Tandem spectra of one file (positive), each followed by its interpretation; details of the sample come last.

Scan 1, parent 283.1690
m/z 79.055 (0.07)[C6H7+] 95.048 (0.10)[C6H7O+] 95.086 (0.06)[C7H11+] 105.042 (0.06) 105.071 (0.05)[C8H9+] 107.050 (1.00)[C7H7O+] 107.088 (0.07) 108.052 (0.07) 123.080 (0.06)[C8H11O+] 133.065 (0.05)[C9H9O+] 135.080 (0.08)[C9H11O+] 145.100 (0.06) 147.081 (0.16)[C10H11O+] 147.116 (0.12) 152.071 (0.05) 157.100 (0.05) 187.151 (0.05)[C14H19+ (C5H4O2 lost)] 197.015 (0.07) 237.173 (0.05) 240.231 (0.06)
Interpretation: Ion C19H23O2+, likely [M+H]+ of C19H22O2; structure open. Estimated probability 0.79. RT 295 s.

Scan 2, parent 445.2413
m/z 93.070 (0.07)[C7H9+] 97.103 (0.05)[C7H13+] 107.086 (0.12)[C8H11+] 109.100 (0.06) 121.102 (0.07)[C9H13+] 125.095 (0.17) 133.100 (0.06) 139.112 (0.12)[C9H15O+] 149.059 (0.23) 153.090 (0.06)[C7H14NaO2+] 163.115 (0.05) 189.112 (0.08)[C9H17O4+] 203.128 (0.11)[C10H19O4+] 217.140 (0.06) 227.129 (0.24)[C12H19O4+] 239.128 (0.07) 241.144 (0.20) 245.139 (0.17) 253.143 (0.09)[C12H22NaO4+] 259.152 (0.12)[C11H24NaO5+] 275.110 (0.45)[C10H20NaO7+] 276.115 (0.05) 333.094 (0.08) 387.236 (0.09)[C18H36NaO7+ (C2H2O2 lost)] 411.231 (0.05) 427.228 (0.05)[C20H36NaO8+ (H2O lost)] 429.239 (0.05) 445.240 (1.00)[precursor]
Interpretation: Ion formula probably C20H38NaO9+. This ion alone may not settle the call. Estimated probability 0.54. RT 304 s.

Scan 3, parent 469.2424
m/z 93.070 (0.34)[C7H9+] 97.102 (0.21)[C7H13+] 107.086 (0.21)[C8H11+] 109.065 (0.15)[C7H9O+] 119.017 (0.24) 119.087 (0.25)[C9H11+] 123.082 (0.16)[C8H11O+] 125.096 (0.54) 133.104 (0.37) 135.081 (0.14)[C9H11O+] 135.118 (0.21)[C10H15+] 137.094 (0.20)[C7H14NaO+] 141.091 (0.18) 147.116 (0.16) 151.110 (0.17)[C8H16NaO+] 159.116 (0.16) 161.097 (0.26)[C11H13O+] 165.094 (0.15) 173.131 (0.15) 189.111 (0.25) 197.152 (0.37)[C10H22NaO2+] 207.103 (0.18)[C12H15O3+] 227.130 (0.35)[C12H19O4+] 233.076 (0.21) 261.109 (0.55)[C13H18NaO4+] 433.262 (0.14) 467.260 (0.42) 469.241 (1.00)[precursor]
Interpretation: Ion formula probably C22H38NaO9+. RT 307 s.

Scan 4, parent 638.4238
m/z 84.047 (0.04) 109.066 (0.04) 125.098 (0.05)[C8H13O+] 126.055 (0.61)[C6H8NO2+] 127.058 (0.05) 135.117 (0.05)[C10H15+] 138.055 (0.29)[C7H8NO2+] 144.065 (0.07)[C6H10NO3+] 159.116 (0.04)[C12H15+] 168.065 (0.17)[C8H10NO3+] 186.076 (0.23)[C8H12NO4+] 189.113 (0.05)[C9H17O4+] 204.087 (1.00)[C8H14NO5+] 205.091 (0.09) 222.097 (0.05)[C8H16NO6+] 227.127 (0.05)[C12H19O4+] 251.126 (0.05) 321.204 (0.06) 335.213 (0.04) 337.105 (0.04) 351.211 (0.04) 391.205 (0.04) 393.224 (0.04) 397.308 (0.04) 399.325 (0.13)[C27H43O2+] 635.325 (0.05) 635.373 (0.13) 636.379 (0.07)
Interpretation: Ion C35H60NO9+, likely [M+H]+ of C35H59NO9; structure open. Estimated probability 0.82. RT 326 s.
Chance of each structure for C35H59NO9 [M+H]+: CC(=O)NC1C(OC2CC3CC(O)CCC3(C)C3CCC4(C)C(C(C)CCCC(C)C(=O)O)CCC4C23)OC(CO)C(O)C1O (in silico): 0.09 | CC(=O)NC1C(OC2CCC3(C)C(C2)CC(O)C2C3CCC3(C)C(C(C)CCCC(C)C(=O)O)CCC23)OC(CO)C(O)C1O (in silico): 0.03 | something else: 0.88

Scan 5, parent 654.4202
m/z 84.044 (0.02) 126.055 (0.32)[C6H8NO2+] 138.055 (0.23)[C7H8NO2+] 139.058 (0.03) 144.065 (0.07)[C6H10NO3+] 165.089 (0.02) 168.066 (0.14)[C8H10NO3+] 186.076 (0.14)[C8H12NO4+] 204.086 (0.53)[C8H14NO5+] 205.092 (0.05) 337.104 (1.00) 337.197 (0.02) 338.108 (0.25) 339.107 (0.05) 351.219 (0.02) 397.308 (0.06)[C27H41O2+] 398.312 (0.04) 651.371 (0.05) 652.409 (0.02)
Interpretation: Ion C35H60NO10+, likely [M+H]+ of C35H59NO10; structure open. Estimated probability 0.98. RT 306 s.
Chance of each structure for C35H59NO10 [M+H]+: CC(=O)NC1C(OC2CC3CC(O)CCC3(C)C3CC(O)C4(C)C(C(C)CCCC(C)C(=O)O)CCC4C23)OC(CO)C(O)C1O (in silico): 0.07 | CC(=O)NC1C(OC2CCC3(C)C(C2)CC(O)C2C3CC(O)C3(C)C(C(C)CCCC(C)C(=O)O)CCC23)OC(CO)C(O)C1O (in silico): 0.05 | CC(=O)NC1C(OC2CC3C(C(O)CC4CC(O)CCC43C)C3CCC(C(C)CCCC(C)C(=O)O)C23C)OC(CO)C(O)C1O (in silico): 0.05 | something else: 0.83

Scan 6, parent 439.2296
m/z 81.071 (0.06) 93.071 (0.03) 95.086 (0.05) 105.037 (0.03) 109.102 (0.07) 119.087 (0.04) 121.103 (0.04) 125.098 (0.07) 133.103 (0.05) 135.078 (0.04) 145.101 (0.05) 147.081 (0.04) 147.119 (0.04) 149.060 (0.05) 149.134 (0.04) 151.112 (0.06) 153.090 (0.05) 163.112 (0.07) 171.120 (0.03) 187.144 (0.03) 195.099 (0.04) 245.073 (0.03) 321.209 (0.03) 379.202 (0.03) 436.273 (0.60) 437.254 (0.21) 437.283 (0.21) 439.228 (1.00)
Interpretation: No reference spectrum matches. No confident formula. Small ions: 149.134 C11H17+, 133.103 C10H13+, 125.098 C8H13O+, 121.103 C9H13+, 119.087 C9H11+, 109.102 C8H13+, 93.071 C7H9+, 81.071 C6H9+. RT 314 s.

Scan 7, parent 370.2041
m/z 81.071 (0.09)[C6H9+] 86.006 (0.13)[C3H4NS+] 91.054 (0.13)[C7H7+] 93.071 (0.17)[C7H9+] 95.087 (0.17)[C7H11+] 105.001 (0.09)[C3H5O2S+] 105.070 (0.25)[C8H9+] 107.087 (0.13)[C8H11+] 116.068 (0.10) 119.085 (0.24)[C9H11+] 123.117 (0.09)[C9H15+] 131.017 (0.16)[C5H7O2S+] 132.012 (1.00)[C4H6NO2S+] 133.099 (0.11) 135.121 (0.08) 145.102 (0.08)[C11H13+] 146.028 (0.15)[C5H8NO2S+] 147.080 (0.12)[C10H11O+] 147.118 (0.14)[C11H15+] 149.061 (0.10)[C9H9O2+] 161.134 (0.12)[C12H17+] 189.164 (0.24)[C14H21+] 264.180 (0.31)[C16H26NS+] 265.183 (0.08) 310.183 (0.57)[C17H28NO2S+ (C2H4O2 lost)] 311.184 (0.07) 324.200 (0.48)[C18H30NO2S+ (CH2O2 lost)] 370.202 (0.13)[precursor]
Interpretation: Ion C19H32NO4S+, likely [M+H]+ of C19H31NO4S; structure open. Likely class: Carboxylic acids and derivatives. Estimated probability 0.85. RT 312 s.

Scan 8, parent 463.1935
m/z 95.087 (0.05)[C7H11+] 105.070 (0.05)[C8H9+] 107.085 (0.05) 109.101 (0.05) 119.086 (0.06)[C9H11+] 126.022 (0.17) 133.102 (0.06)[C10H13+] 135.117 (0.06)[C10H15+] 145.101 (0.07) 147.117 (0.07)[C11H15+] 149.133 (0.05)[C11H17+] 159.118 (0.09)[C12H15+] 161.133 (0.10)[C12H17+] 175.148 (0.08) 177.129 (0.04)[C12H17O+] 187.151 (0.05)[C14H19+] 199.149 (0.06)[C15H19+] 201.162 (0.11) 208.063 (0.07) 215.177 (0.04) 233.079 (0.05)[C11H14NaO4+] 321.255 (0.05) 339.267 (0.07) 347.112 (0.21)[C16H20NaO7+] 348.110 (0.05) 461.254 (0.13) 461.289 (0.17) 463.193 (1.00)[precursor]
Interpretation: Ion formula probably C22H32NaO9+. A better scan would help confirm this. Estimated probability 0.78. RT 322 s.

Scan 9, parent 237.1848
m/z 91.055 (0.09)[C7H7+] 95.049 (0.09)[C6H7O+] 105.034 (1.00)[C7H5O+] 105.070 (0.12)[C8H9+] 109.067 (0.11) 123.082 (0.06)[C8H11O+] 123.114 (0.06) 131.084 (0.07) 133.101 (0.12)[C10H13+] 140.077 (0.05) 145.100 (0.06) 151.113 (0.09)[C10H15O+ (C5H10O lost)] 163.076 (0.19)
Interpretation: Ion C15H25O2+, likely [M+H]+ of C15H24O2; structure open. A better scan would help confirm this. Estimated probability 0.86. RT 322 s.

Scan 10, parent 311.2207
m/z 83.086 (0.10)[C6H11+] 93.070 (0.08)[C7H9+] 95.051 (0.08)[C6H7O+] 95.088 (0.19) 97.100 (0.15)[C7H13+] 105.033 (0.40)[C7H5O+] 105.070 (0.14)[C8H9+] 107.086 (0.19)[C8H11+] 109.101 (0.09)[C8H13+] 111.081 (0.10)[C7H11O+] 119.085 (0.12)[C9H11+] 121.102 (0.12)[C9H13+] 123.081 (0.13)[C8H11O+] 125.058 (0.10) 125.096 (0.11)[C8H13O+] 133.100 (0.19) 135.081 (0.12)[C9H11O+] 137.095 (0.14) 139.113 (0.10)[C9H15O+] 145.100 (0.11) 147.119 (0.08)[C11H15+] 149.060 (1.00)[C9H9O2+] 151.112 (0.13)[C10H15O+] 153.091 (0.09)[C9H13O2+] 155.105 (0.09) 163.113 (0.17)[C11H15O+] 181.123 (0.09)[C11H17O2+] 293.210 (0.19)[C18H29O3+ (H2O lost)]
Interpretation: Ion formula probably C18H31O4+. Estimated probability 0.52. RT 296 s.

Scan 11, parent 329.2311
m/z 81.070 (0.10)[C6H9+] 83.051 (0.08)[C5H7O+] 93.071 (0.08)[C7H9+] 95.051 (0.08)[C6H7O+] 95.086 (0.09)[C7H11+] 97.102 (0.08)[C7H13+] 105.034 (0.30)[C7H5O+] 105.069 (0.09)[C8H9+] 109.102 (0.21)[C8H13+] 121.101 (0.13)[C9H13+] 123.080 (0.11)[C8H11O+] 125.098 (0.11)[C8H13O+] 133.102 (0.10)[C10H13+] 135.116 (0.09) 137.097 (0.08)[C9H13O+] 139.112 (0.30)[C9H15O+] 147.117 (0.09)[C11H15+] 149.060 (1.00)[C9H9O2+] 149.097 (0.09)[C10H13O+] 151.113 (0.17)[C10H15O+] 153.089 (0.08) 155.106 (0.17) 157.122 (0.40)[C9H17O2+] 173.117 (0.13)[C9H17O3+] 193.123 (0.11) 275.203 (0.11)[C18H27O2+ (3 H2O lost)] 293.211 (0.31)[C18H29O3+ (2 H2O lost)] 294.217 (0.08)
Interpretation: A weak lead: FA 18:2;O3, C18H32O5, [M+H]+. Estimated probability 0.57. RT 298 s.

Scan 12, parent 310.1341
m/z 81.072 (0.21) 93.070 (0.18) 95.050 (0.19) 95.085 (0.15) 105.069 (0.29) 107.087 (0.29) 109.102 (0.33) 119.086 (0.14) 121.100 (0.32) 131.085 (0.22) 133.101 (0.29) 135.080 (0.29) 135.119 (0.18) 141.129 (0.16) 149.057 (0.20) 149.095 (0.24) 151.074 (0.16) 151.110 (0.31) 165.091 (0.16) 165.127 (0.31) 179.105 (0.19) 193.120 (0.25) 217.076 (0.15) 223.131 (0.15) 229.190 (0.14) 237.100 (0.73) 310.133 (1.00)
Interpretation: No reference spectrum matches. No confident formula. Small ions: 141.129 C9H17O+, 135.119 C10H15+, 119.086 C9H11+, 109.102 C8H13+, 107.087 C8H11+, 81.072 C6H9+. RT 310 s.

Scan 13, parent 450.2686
m/z 81.070 (0.04)[C6H9+] 93.070 (0.04)[C7H9+] 97.101 (0.18)[C7H13+] 107.086 (0.09)[C8H11+] 109.100 (0.04) 123.081 (0.06)[C8H11O+] 125.097 (0.38)[C8H13O+] 126.099 (0.05) 135.080 (0.05)[C9H11O+] 143.105 (0.04) 153.089 (0.10) 159.118 (0.05)[C12H15+] 171.102 (0.27)[C9H15O3+] 189.112 (0.50)[C9H17O4+] 190.118 (0.05) 227.128 (1.00)[C12H19O4+] 228.130 (0.16) 245.138 (0.60)[C12H21O5+] 246.142 (0.08) 249.147 (0.04) 307.153 (0.04) 397.220 (0.16)[C21H33O7+ (2 H2O + NH3 lost)] 398.226 (0.04) 415.234 (0.29)[C21H35O8+ (H2O + NH3 lost)] 416.232 (0.04)[C20H34NO8+ (CH6O lost)] 447.240 (0.14) 448.239 (0.07) 448.277 (0.06)
Interpretation: Ion formula probably C21H40NO9+. RT 294 s.

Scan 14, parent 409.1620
m/z 93.071 (0.03)[C7H9+] 97.064 (0.02) 99.047 (0.02) 105.071 (0.04)[C8H9+] 107.086 (0.04)[C8H11+] 121.063 (0.03)[C6H10NaO+] 121.099 (0.03) 122.070 (0.02) 123.081 (0.02)[C8H11O+] 125.096 (0.04)[C8H13O+] 127.113 (0.02)[C8H15O+] 131.084 (0.02) 133.099 (0.03) 137.097 (0.02)[C9H13O+] 145.102 (0.02)[C11H13+] 149.098 (0.03)[C10H13O+] 151.112 (0.02)[C10H15O+] 157.102 (0.02)[C12H13+] 159.117 (0.03) 163.111 (0.03) 165.090 (0.02)[C8H14NaO2+] 181.086 (0.02)[C10H13O3+] 181.121 (0.02)[C9H18NaO2+] 193.159 (0.02) 289.102 (0.02) 406.262 (0.03) 407.240 (0.09) 409.162 (1.00)[precursor]
Interpretation: Ion formula probably C22H26NaO6+. Estimated probability 0.55. RT 322 s.

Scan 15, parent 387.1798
m/z 93.070 (0.09)[C7H9+] 95.086 (0.07)[C7H11+] 105.070 (1.00)[C8H9+] 109.104 (0.07) 121.064 (0.20)[C8H9O+] 127.113 (0.06)[C8H15O+] 131.087 (0.07)[C10H11+] 133.101 (0.05)[C10H13+] 135.082 (0.05)[C9H11O+] 140.006 (0.13) 147.117 (0.05)[C11H15+] 149.058 (0.05) 154.002 (0.11) 163.007 (0.11) 173.130 (0.05) 182.035 (0.06) 201.041 (0.07)[C8H9O6+] 208.996 (0.06) 210.064 (0.06) 219.058 (0.12) 237.061 (0.08) 265.069 (0.05) 321.121 (0.11) 345.054 (0.08) 385.238 (0.05)
Interpretation: Ion C22H27O6+, likely [M+H]+ of C22H26O6; structure open. Estimated probability 0.73. RT 325 s.
Chance of each structure for C22H26O6 [M+H]+: Cc1ccc(C2OC3COC(c4ccc(C)cc4)OC3C(C(O)CO)O2)cc1: 0.43 | Cc1cccc(C2OC3COC(c4cccc(C)c4)OC3C(C(O)CO)O2)c1: 0.08 | Cc1ccc(C2OC3COC(c4ccccc4C)OC3C(C(O)CO)O2)cc1: 0.06 | Cc1ccccc1C1OC2COC(c3ccccc3C)OC2C(C(O)CO)O1: 0.03 | something else: 0.40

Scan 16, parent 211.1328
m/z 77.039 (0.07)[C6H5+] 79.055 (0.10)[C6H7+] 81.036 (0.07) 81.068 (0.04) 83.050 (0.07)[C5H7O+] 91.055 (0.08)[C7H7+] 93.068 (0.03) 95.048 (0.15)[C6H7O+] 95.086 (0.06)[C7H11+] 105.034 (1.00)[C7H5O+] 105.070 (0.04)[C8H9+] 106.036 (0.05) 119.057 (0.03) 119.087 (0.05)[C9H11+ (C3H8O3 lost)] 133.103 (0.06)[C10H13+ (C2H6O3 lost)] 142.062 (0.03) 147.118 (0.04) 149.060 (0.47)[C9H9O2+ (C3H10O lost)] 151.112 (0.06)[C10H15O+ (C2H4O2 lost)]
Interpretation: Ion C12H19O3+, likely [M+H]+ of C12H18O3; structure open. Estimated probability 0.85. RT 300 s.

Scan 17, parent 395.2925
m/z 93.069 (0.21)[C7H9+] 107.086 (0.25)[C8H11+] 109.102 (0.22)[C8H13+] 119.086 (0.24)[C9H11+] 121.102 (0.33)[C9H13+] 131.087 (0.28)[C10H11+] 133.102 (0.45)[C10H13+] 143.086 (0.33)[C11H11+] 145.101 (0.68)[C11H13+] 147.115 (0.23) 157.101 (0.77)[C12H13+] 159.117 (0.73)[C12H15+] 161.133 (0.28)[C12H17+] 171.119 (0.25)[C13H15+] 173.132 (0.20)[C13H17+] 183.116 (0.38) 185.133 (0.21)[C14H17+] 197.132 (0.29)[C15H17+] 199.147 (0.30) 207.136 (0.21) 211.147 (0.45) 213.163 (0.25)[C16H21+] 227.182 (0.21)[C17H23+] 239.180 (0.34)[C18H23+] 253.194 (0.31)[C19H25+] 279.205 (0.19) 393.218 (0.19) 395.294 (1.00)[precursor]
Interpretation: Ion formula probably C27H39O2+. A better scan would help confirm this. Estimated probability 0.69. RT 304 s.

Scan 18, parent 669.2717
m/z 105.071 (0.04)[C8H9+] 109.065 (0.05)[C7H9O+] 143.085 (0.05) 169.100 (0.11) 204.087 (0.04) 209.131 (0.05) 227.144 (0.23)[C16H19O+] 228.142 (0.06) 287.164 (0.05) 337.106 (0.07) 353.194 (0.06) 369.164 (0.06) 371.196 (0.04)[C15H31O10+] 409.163 (0.18) 429.189 (0.11)[C22H30NaO7+] 489.207 (0.16) 490.211 (0.03) 549.154 (0.04) 549.232 (0.24) 550.231 (0.08) 551.232 (0.04) 609.251 (0.57)[C28H42NaO13+ (C2H4O2 lost)] 610.251 (0.19) 622.034 (0.04) 666.371 (0.05) 667.336 (0.13) 667.403 (0.04) 669.272 (1.00)[precursor]
Interpretation: Ion formula probably C30H46NaO15+. A better scan would help confirm this. Estimated probability 0.71. RT 319 s.

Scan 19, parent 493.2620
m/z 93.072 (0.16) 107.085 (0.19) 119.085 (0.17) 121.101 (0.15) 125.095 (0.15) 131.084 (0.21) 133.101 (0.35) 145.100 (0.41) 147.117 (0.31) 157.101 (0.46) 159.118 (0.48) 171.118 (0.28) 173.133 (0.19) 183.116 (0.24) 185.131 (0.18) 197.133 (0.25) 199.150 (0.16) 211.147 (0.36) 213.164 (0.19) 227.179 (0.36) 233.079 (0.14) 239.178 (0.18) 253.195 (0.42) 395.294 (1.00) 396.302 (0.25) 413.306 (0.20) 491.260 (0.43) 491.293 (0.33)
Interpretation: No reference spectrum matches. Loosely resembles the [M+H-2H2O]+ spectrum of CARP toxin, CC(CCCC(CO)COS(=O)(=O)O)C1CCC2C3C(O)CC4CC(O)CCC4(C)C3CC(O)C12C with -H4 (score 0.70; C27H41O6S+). Candidate ion formulas, none certain: C27H41O6S+ (score 0.15, explains 80%). Mass differences fit SO3 to 413.306. Small ions: 159.118 C12H15+, 147.117 C11H15+, 93.072 C7H9+. RT 304 s.

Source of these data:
Species: Homo sapiens
Mass spectrometer: maXis
Preparation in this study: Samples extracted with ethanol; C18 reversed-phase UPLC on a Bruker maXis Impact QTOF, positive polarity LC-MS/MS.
Method: C18 RP-UPLC maXis Impact positive mode
Material: feces
Clinical group: healthy late preterm infant
Repository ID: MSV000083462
